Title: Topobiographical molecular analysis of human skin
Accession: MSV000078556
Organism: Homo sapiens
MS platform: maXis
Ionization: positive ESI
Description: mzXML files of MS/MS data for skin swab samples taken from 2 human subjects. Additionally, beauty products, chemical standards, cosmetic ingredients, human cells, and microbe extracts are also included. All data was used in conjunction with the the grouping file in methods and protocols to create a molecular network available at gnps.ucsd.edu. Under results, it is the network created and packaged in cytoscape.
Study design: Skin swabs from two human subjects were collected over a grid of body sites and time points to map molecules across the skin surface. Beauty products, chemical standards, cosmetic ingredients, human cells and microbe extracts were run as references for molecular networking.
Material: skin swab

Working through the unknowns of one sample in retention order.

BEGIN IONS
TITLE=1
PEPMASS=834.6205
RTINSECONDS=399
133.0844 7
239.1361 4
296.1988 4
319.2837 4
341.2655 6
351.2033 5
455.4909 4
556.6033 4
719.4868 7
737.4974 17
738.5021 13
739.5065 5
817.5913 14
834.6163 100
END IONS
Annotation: Precursor loses NH3 to 817.5913. Tentative composition C41H88NO15+. A better scan would help confirm this.

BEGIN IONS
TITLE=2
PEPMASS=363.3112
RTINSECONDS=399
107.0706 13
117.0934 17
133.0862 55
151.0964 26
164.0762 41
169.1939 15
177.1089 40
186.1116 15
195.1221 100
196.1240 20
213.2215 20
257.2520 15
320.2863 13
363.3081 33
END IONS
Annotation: Tentative composition C20H43O5+. A better scan would help confirm this. Estimated probability 0.74.
Chance of each structure for C20H42O5 [M+H]+: 0.24 3,6,9,12-Tetraoxatetracosan-1-ol, CCCCCCCCCCCCOCCOCCOCCOCCO; 0.76 not listed

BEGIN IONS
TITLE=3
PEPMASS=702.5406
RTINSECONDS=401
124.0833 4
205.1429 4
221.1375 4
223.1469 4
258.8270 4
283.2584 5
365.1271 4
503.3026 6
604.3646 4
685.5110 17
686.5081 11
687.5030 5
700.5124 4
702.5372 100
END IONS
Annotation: Precursor loses NH3 to 685.5110. Tentative composition C35H76NO12+. A better scan would help confirm this. Estimated probability 0.77.

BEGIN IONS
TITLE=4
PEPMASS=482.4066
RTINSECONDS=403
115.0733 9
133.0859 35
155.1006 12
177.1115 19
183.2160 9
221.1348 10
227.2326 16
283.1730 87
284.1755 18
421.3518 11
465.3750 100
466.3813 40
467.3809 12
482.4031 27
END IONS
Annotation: Precursor loses NH3 to 465.3750. Ion C25H56NO7+, likely [M+NH4]+ of C25H52O7; structure open. Class: Organooxygen compounds. A better scan would help confirm this. Estimated probability 0.84.
Chance of each structure for C25H52O7 [M+NH4]+: 0.27 CCCCCCCCCCCCCOCCOCCOCCOCCOCCOCCO; 0.12 CC(C)CCCCCCCCCCOCCOCCOCCOCCOCCOCCO; 0.61 not listed

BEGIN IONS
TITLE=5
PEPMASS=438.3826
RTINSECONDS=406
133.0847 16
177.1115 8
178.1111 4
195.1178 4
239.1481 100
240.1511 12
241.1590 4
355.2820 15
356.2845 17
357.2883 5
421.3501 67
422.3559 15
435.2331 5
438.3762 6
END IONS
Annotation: Tentative composition C23H52NO6+. A better scan would help confirm this. Estimated probability 0.62.

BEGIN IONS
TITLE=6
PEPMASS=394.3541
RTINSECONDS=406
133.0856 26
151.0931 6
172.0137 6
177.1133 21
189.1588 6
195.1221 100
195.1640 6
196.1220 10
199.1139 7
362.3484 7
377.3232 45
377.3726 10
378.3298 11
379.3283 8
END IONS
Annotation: Precursor loses NH3 to 377.3232. Peaks explained: 377.3232 C21H45O5+, 195.1221 C8H19O5+. Ion C21H48NO5+, likely [M+NH4]+ of C21H44O5; structure open. Estimated probability 0.75.
Chance of each structure for C21H44O5 [M+NH4]+: 0.10 2-[2-[2-(2-tridecoxyethoxy)ethoxy]ethoxy]ethanol, CCCCCCCCCCCCCOCCOCCOCCOCCO; 0.90 not listed

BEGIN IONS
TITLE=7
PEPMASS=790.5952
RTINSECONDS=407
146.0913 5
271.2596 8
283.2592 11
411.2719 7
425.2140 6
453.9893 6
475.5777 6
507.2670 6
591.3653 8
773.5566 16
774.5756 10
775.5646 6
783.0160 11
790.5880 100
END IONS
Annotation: Tentative composition C39H84NO14+. A better scan would help confirm this. Estimated probability 0.64.

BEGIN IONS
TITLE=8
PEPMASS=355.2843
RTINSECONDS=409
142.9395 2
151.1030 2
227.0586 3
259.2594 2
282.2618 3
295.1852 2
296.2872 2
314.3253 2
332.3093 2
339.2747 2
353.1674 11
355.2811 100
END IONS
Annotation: Tentative composition C21H39O4+. A better scan would help confirm this.

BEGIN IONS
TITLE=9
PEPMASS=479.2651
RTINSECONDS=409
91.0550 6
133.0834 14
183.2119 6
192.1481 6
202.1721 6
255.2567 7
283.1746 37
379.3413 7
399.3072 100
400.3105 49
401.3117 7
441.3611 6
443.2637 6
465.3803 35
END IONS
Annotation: Precursor loses SO3 to 399.3072. Fragments: 399.3072 C21H44NaO5+, 283.1746 C12H27O7+, 133.0834 C6H13O3+, 91.0550 C7H7+. Ion C21H44NaO8S+, likely [M+Na]+ of C21H44O8S; structure open. Estimated probability 0.70.
Chance of each structure for C21H44O8S [M+Na]+: 0.53 CCCCCCCCCCCCCOCCOCCOCCOCCOS(=O)(=O)O; 0.47 not listed

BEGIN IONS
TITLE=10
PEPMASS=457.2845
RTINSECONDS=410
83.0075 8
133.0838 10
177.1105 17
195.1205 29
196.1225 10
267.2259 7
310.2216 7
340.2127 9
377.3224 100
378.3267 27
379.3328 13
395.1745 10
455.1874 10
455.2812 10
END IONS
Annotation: [M+H]+ of C21H44O8S; a weak lead is CCCCCCCCCCCCCOCCOCCOCCOCCOS(=O)(=O)O or something close to it. Class: Organic sulfuric acids and derivatives. A better scan would help confirm this. Estimated probability 0.54.
Chance of each structure for C21H44O8S [M+H]+: 0.54 CCCCCCCCCCCCCOCCOCCOCCOCCOS(=O)(=O)O; 0.46 not listed

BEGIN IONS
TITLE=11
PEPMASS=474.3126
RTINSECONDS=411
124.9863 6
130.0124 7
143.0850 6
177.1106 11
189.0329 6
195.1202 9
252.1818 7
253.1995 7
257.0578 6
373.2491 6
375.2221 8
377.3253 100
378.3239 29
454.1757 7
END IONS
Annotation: Tentative composition C21H48NO8S+. A better scan would help confirm this. Estimated probability 0.74.
Chance of each structure for C21H44O8S [M+NH4]+: 0.32 CCCCCCCCCCCCCOCCOCCOCCOCCOS(=O)(=O)O; 0.68 not listed

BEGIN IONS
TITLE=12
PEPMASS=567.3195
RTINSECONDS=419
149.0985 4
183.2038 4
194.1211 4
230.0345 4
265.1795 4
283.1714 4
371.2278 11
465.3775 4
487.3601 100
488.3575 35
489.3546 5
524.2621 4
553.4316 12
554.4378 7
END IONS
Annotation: Fragment formulas: 487.3601 C25H52NaO7+, 371.2278 C16H35O9+. [M+Na]+ of C25H52O10S; a weak lead is CCCCCCCCCCCCCOCCOCCOCCOCCOCCOCCOS(=O)(=O)O or something close to it. Class: Organic sulfuric acids and derivatives. Estimated probability 0.60.
Chance of each structure for C25H52O10S [M+Na]+: 0.60 CCCCCCCCCCCCCOCCOCCOCCOCCOCCOCCOS(=O)(=O)O; 0.40 not listed

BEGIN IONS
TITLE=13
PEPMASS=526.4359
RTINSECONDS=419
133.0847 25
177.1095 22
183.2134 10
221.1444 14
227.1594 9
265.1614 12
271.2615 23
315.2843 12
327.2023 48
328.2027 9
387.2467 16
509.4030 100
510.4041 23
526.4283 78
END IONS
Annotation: Precursor loses NH3 to 509.4030. Ion C27H60NO8+, likely [M+NH4]+ of C27H56O8; structure open. A better scan would help confirm this. Estimated probability 0.81.
Chance of each structure for C27H56O8 [M+NH4]+: 0.13 CC(C)CCCCCCCCCCOCCOCCOCCOCCOCCOCCOCCO; 0.10 CCCCCCCCCCCCCOCCOCCOCCOCCOCCOCCOCCO; 0.77 not listed

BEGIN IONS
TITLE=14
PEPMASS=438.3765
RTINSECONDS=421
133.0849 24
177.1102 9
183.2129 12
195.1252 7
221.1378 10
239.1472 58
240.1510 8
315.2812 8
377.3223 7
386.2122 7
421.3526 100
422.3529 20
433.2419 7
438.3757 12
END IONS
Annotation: Peaks explained: 421.3526 C23H49O6+, 377.3223 C21H45O5+, 239.1472 C10H23O6+. Tentative composition C23H52NO6+. Estimated probability 0.53.
Chance of each structure for C23H48O6 [M+NH4]+: 0.22 2-[2-[2-[2-(2-tridecoxyethoxy)ethoxy]ethoxy]ethoxy]ethanol, CCCCCCCCCCCCCOCCOCCOCCOCCOCCO; 0.78 not listed

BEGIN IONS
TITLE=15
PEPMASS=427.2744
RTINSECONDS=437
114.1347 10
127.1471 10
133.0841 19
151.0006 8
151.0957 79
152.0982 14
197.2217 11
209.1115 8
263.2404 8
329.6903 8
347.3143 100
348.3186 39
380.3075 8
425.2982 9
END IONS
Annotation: Precursor loses SO3 to 347.3143. Fragments: 347.3143 C20H43O4+, 151.0957 C6H15O4+, 133.0841 C6H13O3+. Likely 2-[2-(2-tetradecoxyethoxy)ethoxy]ethyl hydrogen sulfate, CCCCCCCCCCCCCCOCCOCCOCCOS(=O)(=O)O or a close isomer (C20H42O7S, [M+H]+). Estimated probability 0.71.
Chance of each structure for C20H42O7S [M+H]+: 0.71 2-[2-(2-tetradecoxyethoxy)ethoxy]ethyl hydrogen sulfate, CCCCCCCCCCCCCCOCCOCCOCCOS(=O)(=O)O; 0.29 not listed

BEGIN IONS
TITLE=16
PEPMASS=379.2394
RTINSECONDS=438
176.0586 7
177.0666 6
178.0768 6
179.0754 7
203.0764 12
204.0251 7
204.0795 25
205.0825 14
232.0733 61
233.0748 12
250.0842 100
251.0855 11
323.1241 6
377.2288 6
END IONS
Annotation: Assigned ions: 250.0842 C16H12NO2+, 204.0795 C15H10N+. Tentatively Octocrylene, CCCCC(CC)COC(=O)C(C#N)=C(c1ccccc1)c1ccccc1 (C24H27NO2, [M+NH4]+). Class: Benzene and substituted derivatives. Estimated probability 0.53.
Chance of each structure for C24H27NO2 [M+NH4]+: 0.53 Octocrylene, CCCCC(CC)COC(=O)C(C#N)=C(c1ccccc1)c1ccccc1; 0.47 not listed

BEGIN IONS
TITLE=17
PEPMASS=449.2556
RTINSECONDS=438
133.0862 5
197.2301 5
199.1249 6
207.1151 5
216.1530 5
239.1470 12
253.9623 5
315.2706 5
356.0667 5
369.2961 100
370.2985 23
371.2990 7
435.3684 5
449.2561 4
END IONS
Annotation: Precursor loses SO3 to 369.2961. Fragments: 369.2961 C20H42NaO4+, 133.0862 C6H13O3+. Likely 2-[2-(2-tetradecoxyethoxy)ethoxy]ethyl hydrogen sulfate, CCCCCCCCCCCCCCOCCOCCOCCOS(=O)(=O)O or a close isomer (C20H42O7S, [M+Na]+). Class: Organic sulfuric acids and derivatives. Estimated probability 0.77.
Chance of each structure for C20H42O7S [M+Na]+: 0.77 2-[2-(2-tetradecoxyethoxy)ethoxy]ethyl hydrogen sulfate, CCCCCCCCCCCCCCOCCOCCOCCOS(=O)(=O)O; 0.23 not listed

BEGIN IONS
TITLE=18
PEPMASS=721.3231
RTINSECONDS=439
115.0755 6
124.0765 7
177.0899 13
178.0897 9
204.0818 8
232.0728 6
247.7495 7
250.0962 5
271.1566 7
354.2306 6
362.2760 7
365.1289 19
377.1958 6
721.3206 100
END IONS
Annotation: Ion C38H50NaO12+, likely [M+Na]+ of C38H50O12; structure open. A better scan would help confirm this. Estimated probability 0.73.

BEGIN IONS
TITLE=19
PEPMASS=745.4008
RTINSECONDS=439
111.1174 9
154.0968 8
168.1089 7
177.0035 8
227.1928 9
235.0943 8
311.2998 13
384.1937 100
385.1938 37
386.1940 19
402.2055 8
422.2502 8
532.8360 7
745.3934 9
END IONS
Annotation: Tentative composition C48H54N2NaO4+. A better scan would help confirm this. Estimated probability 0.84.

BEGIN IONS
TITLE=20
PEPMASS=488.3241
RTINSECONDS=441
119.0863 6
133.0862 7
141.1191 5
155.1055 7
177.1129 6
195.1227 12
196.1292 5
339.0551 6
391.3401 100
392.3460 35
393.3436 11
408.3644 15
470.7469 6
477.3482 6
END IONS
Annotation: [M+NH4]+ of C22H46O8S; a weak lead is CCCCCCCCCCCCCCOCCOCCOCCOCCOS(=O)(=O)O or something close to it. Class: Organic sulfuric acids and derivatives. A better scan would help confirm this. Estimated probability 0.56.
Chance of each structure for C22H46O8S [M+NH4]+: 0.56 CCCCCCCCCCCCCCOCCOCCOCCOCCOS(=O)(=O)O; 0.44 not listed

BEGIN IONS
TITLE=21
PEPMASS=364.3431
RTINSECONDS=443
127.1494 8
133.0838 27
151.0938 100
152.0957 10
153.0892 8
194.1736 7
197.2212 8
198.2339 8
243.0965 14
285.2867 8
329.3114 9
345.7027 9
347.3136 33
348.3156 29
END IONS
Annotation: Precursor loses NH3 to 347.3136. [M+NH4]+ of C20H42O4; a weak lead is 2-[2-(2-tetradecoxyethoxy)ethoxy]ethanol, CCCCCCCCCCCCCCOCCOCCOCCO or something close to it. Class: Organooxygen compounds. A better scan would help confirm this. Estimated probability 0.66.
Chance of each structure for C20H42O4 [M+NH4]+: 0.66 2-[2-(2-tetradecoxyethoxy)ethoxy]ethanol, CCCCCCCCCCCCCCOCCOCCOCCO; 0.34 not listed

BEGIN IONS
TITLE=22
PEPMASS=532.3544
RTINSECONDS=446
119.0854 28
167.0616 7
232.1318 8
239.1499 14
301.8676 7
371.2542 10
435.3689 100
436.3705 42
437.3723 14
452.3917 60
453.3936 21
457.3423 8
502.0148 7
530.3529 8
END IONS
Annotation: Tentative composition C24H54NO9S+. A better scan would help confirm this.

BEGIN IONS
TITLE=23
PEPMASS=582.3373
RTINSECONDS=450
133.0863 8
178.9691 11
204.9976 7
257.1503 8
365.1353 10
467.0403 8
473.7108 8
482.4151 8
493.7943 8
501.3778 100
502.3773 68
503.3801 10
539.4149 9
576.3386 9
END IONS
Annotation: Tentative composition C26H54NaO10S+. The selected precursor is its M+1 isotope peak. Estimated probability 0.69.

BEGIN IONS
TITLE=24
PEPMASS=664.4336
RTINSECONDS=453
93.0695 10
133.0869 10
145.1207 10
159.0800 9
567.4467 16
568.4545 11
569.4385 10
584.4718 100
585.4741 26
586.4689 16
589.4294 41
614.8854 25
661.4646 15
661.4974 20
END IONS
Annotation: Tentative composition C30H66NO12S+. Another ion of the same compound would help confirm this.

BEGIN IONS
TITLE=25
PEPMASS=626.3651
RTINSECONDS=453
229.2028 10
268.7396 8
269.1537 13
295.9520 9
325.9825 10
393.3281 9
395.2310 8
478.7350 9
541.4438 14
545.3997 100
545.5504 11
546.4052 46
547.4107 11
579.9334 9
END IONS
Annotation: Tentative composition C28H58NaO11S+. The selected precursor is its M+1 isotope peak. Estimated probability 0.63.

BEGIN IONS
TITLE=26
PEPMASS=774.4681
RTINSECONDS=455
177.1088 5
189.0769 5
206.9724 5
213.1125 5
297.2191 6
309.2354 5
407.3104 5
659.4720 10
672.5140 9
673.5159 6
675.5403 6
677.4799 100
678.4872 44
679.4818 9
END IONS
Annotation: Peaks explained: 677.4799 C43H65O6+, 407.3104 C25H43O4+, 213.1125 C11H17O4+. A weak lead: PA 40:10;O, C43H65O9P, [M+NH4]+. Estimated probability 0.53.

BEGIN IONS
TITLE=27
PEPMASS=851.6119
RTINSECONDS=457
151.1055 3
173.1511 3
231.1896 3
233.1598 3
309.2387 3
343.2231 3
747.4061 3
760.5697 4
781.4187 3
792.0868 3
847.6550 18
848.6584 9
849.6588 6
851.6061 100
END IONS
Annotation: Tentative composition C43H88NaO14+. Another ion of the same compound would help confirm this.

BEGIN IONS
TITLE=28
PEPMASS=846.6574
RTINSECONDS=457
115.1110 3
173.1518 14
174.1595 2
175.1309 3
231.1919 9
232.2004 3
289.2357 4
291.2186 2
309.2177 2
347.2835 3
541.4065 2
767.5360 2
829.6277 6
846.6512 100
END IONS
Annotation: Precursor loses NH3 to 829.6277. Tentative composition C43H92NO14+. A better scan would help confirm this. Estimated probability 0.62.

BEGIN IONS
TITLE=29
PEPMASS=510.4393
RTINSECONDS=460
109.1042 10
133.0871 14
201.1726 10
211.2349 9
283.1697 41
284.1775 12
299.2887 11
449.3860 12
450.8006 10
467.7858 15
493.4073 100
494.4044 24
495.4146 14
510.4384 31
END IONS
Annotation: Precursor loses NH3 to 493.4073. Tentative composition C27H60NO7+. A better scan would help confirm this. Estimated probability 0.90.
